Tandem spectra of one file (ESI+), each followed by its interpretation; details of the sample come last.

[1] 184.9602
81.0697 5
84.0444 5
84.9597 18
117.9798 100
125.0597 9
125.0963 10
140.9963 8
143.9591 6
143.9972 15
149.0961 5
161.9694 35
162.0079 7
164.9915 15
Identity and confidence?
No annotation. Retention 30 s.

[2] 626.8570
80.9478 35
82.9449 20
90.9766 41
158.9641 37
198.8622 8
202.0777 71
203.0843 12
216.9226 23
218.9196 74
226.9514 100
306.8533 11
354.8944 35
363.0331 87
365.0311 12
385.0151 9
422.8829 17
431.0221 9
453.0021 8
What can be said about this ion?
Likely inorganic or metal-containing ion. Estimated probability 0.65. Retention 32 s.

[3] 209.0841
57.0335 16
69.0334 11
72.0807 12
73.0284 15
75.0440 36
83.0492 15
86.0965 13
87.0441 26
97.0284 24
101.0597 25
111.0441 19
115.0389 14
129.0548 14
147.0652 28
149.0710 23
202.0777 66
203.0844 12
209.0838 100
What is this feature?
Low-mass fragments fit 147.0652 C6H11O4+, 101.0597 C5H9O2+, 87.0441 C4H7O2+, 75.0440 C3H7O2+, 73.0284 C3H5O2+, 57.0335 C3H5O+. Retention 36 s.

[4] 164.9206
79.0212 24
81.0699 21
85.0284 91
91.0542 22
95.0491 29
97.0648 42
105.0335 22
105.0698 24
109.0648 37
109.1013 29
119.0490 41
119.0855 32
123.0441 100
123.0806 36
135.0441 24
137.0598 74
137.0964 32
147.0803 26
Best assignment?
Not annotated. Retention 36 s.

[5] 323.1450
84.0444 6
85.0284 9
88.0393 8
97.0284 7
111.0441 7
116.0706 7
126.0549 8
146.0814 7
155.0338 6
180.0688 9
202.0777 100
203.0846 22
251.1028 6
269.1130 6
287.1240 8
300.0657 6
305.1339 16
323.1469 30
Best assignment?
Best ion formula, uncertain: C12H23N2O8+. A better scan would help confirm this. Retention 37 s.

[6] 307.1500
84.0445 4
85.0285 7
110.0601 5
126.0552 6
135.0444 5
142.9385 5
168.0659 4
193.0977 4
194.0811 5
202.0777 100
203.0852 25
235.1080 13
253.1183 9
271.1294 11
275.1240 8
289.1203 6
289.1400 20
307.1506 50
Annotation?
Mass differences fit H2O to 289.1400, 2 H2O to 271.1294. Low-mass fragments fit 126.0552 C6H8NO2+, 85.0285 C4H5O2+. Retention 38 s.

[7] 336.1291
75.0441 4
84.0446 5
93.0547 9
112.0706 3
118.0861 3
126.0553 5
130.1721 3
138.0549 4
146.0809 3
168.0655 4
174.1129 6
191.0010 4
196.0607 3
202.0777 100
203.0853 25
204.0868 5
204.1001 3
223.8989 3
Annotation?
Low-mass fragments fit 174.1129 C8H16NO3+, 93.0547 C3H9O3+, 84.0446 C4H6NO+. Retention 38 s.

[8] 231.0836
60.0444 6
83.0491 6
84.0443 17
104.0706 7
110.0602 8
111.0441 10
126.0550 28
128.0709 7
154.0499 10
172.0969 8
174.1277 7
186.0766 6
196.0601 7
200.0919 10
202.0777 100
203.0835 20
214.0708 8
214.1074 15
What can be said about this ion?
Best ion formula, uncertain: C8H16NaO6+. The call may need more than this one scan. Some main peaks are unassigned, so the spectrum may be mixed. Retention 38 s.

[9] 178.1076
58.0651 20 C3H8N+ (loss of C4H8O4)
60.0443 27 C2H6NO+ (loss of C5H10O3)
72.0443 17 C3H6NO+ (loss of C4H10O3)
74.0600 14 C3H8NO+ (loss of C4H8O3)
83.0855 26 C6H11+ (loss of CH5NO4)
84.0444 50 C4H6NO+ (loss of C3H10O3)
86.0600 14 C4H8NO+ (loss of C3H8O3)
88.0215 26
97.1011 13
100.0754 14 C5H10NO+ (loss of C2H6O3)
104.0704 21 C4H10NO2+ (loss of C3H6O2)
114.0548 13 C5H8NO2+ (loss of C2H8O2)
118.0498 32 C4H8NO3+ (loss of C3H8O)
119.0491 33
128.0706 18 C6H10NO2+ (loss of CH6O2)
146.0812 100 C6H12NO3+ (loss of CH4O)
160.0967 22 C7H14NO3+ (loss of H2O)
172.9426 17
Best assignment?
C7H16NO4+; most likely C7H15NO4 as [M+H]+. No structure assigned. Estimated probability 0.85. Retention 39 s.

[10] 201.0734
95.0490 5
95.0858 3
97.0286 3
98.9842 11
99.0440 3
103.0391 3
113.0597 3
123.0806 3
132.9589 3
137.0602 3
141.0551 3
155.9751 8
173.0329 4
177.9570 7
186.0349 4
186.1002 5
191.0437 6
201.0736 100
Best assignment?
Best ion formula, uncertain: C7H14NaO5+. The call may need more than this one scan. Retention 39 s.

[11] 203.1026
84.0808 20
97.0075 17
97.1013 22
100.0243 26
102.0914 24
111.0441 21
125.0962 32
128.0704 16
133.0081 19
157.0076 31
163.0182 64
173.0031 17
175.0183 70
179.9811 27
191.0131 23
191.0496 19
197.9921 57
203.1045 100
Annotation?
Composition C8H15N2O4+; not identified further. Another ion of the same compound would help confirm this. Retention 39 s.

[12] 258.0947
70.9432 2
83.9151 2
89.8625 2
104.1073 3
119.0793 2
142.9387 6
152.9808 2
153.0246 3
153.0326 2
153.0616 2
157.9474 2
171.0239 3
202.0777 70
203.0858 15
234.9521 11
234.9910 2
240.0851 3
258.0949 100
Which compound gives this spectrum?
Composition C9H17NNaO6+; not identified further. Another ion of the same compound would help confirm this. Retention 42 s.

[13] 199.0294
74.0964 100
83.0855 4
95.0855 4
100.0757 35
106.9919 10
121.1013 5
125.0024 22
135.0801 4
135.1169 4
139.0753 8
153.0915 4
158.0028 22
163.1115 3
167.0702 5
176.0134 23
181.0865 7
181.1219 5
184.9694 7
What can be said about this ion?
No annotation. Retention 47 s.

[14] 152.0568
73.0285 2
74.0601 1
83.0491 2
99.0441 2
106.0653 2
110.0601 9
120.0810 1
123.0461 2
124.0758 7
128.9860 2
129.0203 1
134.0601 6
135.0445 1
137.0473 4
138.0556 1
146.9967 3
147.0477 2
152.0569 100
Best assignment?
Best ion formula, uncertain: C5H6N5O+. The call may need more than this one scan. Retention 52 s.

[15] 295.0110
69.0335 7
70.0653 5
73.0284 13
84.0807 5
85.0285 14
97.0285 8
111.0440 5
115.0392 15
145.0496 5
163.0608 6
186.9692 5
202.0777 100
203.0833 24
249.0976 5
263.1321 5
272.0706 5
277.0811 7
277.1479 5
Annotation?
Low-mass fragments fit 145.0496 C6H9O4+, 115.0392 C5H7O3+, 111.0440 C6H7O2+, 97.0285 C5H5O2+, 85.0285 C4H5O2+, 84.0807 C5H10N+, 73.0284 C3H5O2+, 70.0653 C4H8N+, 69.0335 C4H5O+. Retention 52 s.

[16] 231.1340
58.0651 61 C3H8N+ (loss of C7H11NO4)
62.0521 3
64.9713 3
70.0654 5 C4H8N+ (loss of C6H11NO4)
86.0599 4
94.8608 3
111.0440 8 C6H7O2+ (loss of C4H12N2O2)
126.0548 6 C6H8NO2+ (loss of C4H11NO2)
146.0812 72 C6H12NO3+ (loss of C4H7NO)
149.9612 6
167.9716 4
202.0777 100
203.0491 3
203.0838 22
207.9666 4
213.1240 6 C10H17N2O3+ (loss of H2O)
216.9726 3
231.1339 47 C10H19N2O4+ precursor
Which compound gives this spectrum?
Best ion formula, uncertain: C10H19N2O4+. Another ion of the same compound would help confirm this. Estimated probability 0.86. Retention 57 s.

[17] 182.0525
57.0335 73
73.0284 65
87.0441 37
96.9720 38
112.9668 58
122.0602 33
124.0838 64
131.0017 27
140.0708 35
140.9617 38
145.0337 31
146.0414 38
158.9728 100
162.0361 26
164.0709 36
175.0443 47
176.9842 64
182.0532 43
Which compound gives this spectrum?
Low-mass fragments fit 122.0602 C7H8NO+, 87.0441 C4H7O2+, 73.0284 C3H5O2+, 57.0335 C3H5O+. Retention 62 s.

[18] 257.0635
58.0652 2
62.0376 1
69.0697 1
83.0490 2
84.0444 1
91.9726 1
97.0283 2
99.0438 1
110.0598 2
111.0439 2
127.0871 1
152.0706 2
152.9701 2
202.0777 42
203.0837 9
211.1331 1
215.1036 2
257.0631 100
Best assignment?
Low-mass fragments fit 110.0598 C6H8NO+, 83.0490 C5H7O+. Retention 64 s.

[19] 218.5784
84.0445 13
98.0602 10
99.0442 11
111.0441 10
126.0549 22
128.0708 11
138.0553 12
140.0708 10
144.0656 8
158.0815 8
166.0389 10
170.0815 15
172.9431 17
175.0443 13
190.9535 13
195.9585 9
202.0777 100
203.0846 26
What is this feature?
Not annotated. Retention 65 s.

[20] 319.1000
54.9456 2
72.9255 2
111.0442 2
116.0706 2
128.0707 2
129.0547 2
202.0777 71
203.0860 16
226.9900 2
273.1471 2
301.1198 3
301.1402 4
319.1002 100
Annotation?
Formula candidates: C17H19O4S+, score 0.64; C20H16ClN2+, score 0.10; C15H13F2N4O2+, score 0.10. If right, neutral C17H18O4S, [M+H]+. Retention 78 s.

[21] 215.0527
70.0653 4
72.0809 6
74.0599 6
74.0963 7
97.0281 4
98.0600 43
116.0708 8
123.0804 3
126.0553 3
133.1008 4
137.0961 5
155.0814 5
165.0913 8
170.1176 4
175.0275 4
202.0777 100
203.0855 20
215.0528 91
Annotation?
Best ion formula, uncertain: C7H12NaO6+. The call may need more than this one scan. Retention 79 s.

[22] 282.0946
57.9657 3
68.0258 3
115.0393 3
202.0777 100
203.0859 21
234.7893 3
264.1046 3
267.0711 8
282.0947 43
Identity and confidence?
Best ion formula, uncertain: C11H17NNaO6+. Another ion of the same compound would help confirm this. Retention 80 s.

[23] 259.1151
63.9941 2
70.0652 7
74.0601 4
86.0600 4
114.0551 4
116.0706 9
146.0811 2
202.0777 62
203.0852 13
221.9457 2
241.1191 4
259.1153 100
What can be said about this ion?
Low-mass fragments fit 116.0706 C5H10NO2+, 114.0551 C5H8NO2+, 86.0600 C4H8NO+, 74.0601 C3H8NO+, 70.0652 C4H8N+. Retention 82 s.

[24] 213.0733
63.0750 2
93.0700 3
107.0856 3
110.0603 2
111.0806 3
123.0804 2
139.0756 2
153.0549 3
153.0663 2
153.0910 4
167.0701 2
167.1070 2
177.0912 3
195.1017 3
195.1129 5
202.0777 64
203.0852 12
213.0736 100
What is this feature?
Low-mass fragments fit 111.0806 C7H11O+. Retention 84 s.

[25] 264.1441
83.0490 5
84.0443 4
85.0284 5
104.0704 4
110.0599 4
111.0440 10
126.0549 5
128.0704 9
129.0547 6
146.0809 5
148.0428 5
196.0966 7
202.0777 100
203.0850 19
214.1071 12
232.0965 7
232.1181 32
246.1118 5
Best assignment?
Best ion formula, uncertain: C11H22NO6+. The call may need more than this one scan. Retention 88 s.

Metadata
Listed for the study as a whole: Synechococcus, environmental samples
Acquired on: Orbitrap Exploris 480
Method: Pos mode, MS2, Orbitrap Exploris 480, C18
Material: DOM extract with medium algal extract (15 ug)
Title: DOM Interlab Ring Trial LCMS - Lab 26
Accession: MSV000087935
